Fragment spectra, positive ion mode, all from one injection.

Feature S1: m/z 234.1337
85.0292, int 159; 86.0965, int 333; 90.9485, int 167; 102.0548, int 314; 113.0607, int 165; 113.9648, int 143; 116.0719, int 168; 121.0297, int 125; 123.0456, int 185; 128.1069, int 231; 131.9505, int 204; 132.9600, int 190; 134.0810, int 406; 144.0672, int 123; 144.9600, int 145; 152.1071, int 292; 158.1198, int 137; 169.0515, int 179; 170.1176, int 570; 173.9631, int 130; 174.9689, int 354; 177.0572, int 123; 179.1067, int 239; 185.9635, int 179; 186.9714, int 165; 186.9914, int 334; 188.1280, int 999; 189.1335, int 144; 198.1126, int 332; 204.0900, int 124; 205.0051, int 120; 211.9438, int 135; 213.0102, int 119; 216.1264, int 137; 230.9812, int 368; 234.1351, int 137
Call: The ion is C10H20NO5+. Retention 0.5 min.

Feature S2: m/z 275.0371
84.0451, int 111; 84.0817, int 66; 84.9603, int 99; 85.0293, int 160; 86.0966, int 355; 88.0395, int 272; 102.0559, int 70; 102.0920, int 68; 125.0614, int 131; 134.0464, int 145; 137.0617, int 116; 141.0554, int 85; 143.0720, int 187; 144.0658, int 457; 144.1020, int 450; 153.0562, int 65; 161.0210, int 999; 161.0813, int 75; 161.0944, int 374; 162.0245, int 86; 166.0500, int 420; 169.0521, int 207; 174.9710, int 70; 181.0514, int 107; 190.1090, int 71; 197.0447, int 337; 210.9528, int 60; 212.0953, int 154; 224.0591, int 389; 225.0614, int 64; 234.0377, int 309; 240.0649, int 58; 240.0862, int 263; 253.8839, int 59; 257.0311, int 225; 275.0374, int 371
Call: Small ions: 88.0395 C3H6NO2+, 85.0293 C4H5O2+. No confident formula. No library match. Retention 0.9 min.

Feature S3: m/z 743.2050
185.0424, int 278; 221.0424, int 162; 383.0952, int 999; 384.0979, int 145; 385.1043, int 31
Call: Ion formula probably C30H40NaO20+. Retention 1.3 min.
Fragment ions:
185.0424: C6H10NaO5+
221.0424: C9H10NaO5+

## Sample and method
Sample origin: Zea mays with Bacillus subtilis
MS platform: Q-Exactive
Preparation in this study: Plant tissue dissected and extracted with methanol; untargeted LC-MS/MS on a Q-Exactive.
Material: corn plant tissue
Extract: methanol
Treatment: Bacillus subtilis inoculation
Dataset: Corn-Bacillus Interaction V
Keywords: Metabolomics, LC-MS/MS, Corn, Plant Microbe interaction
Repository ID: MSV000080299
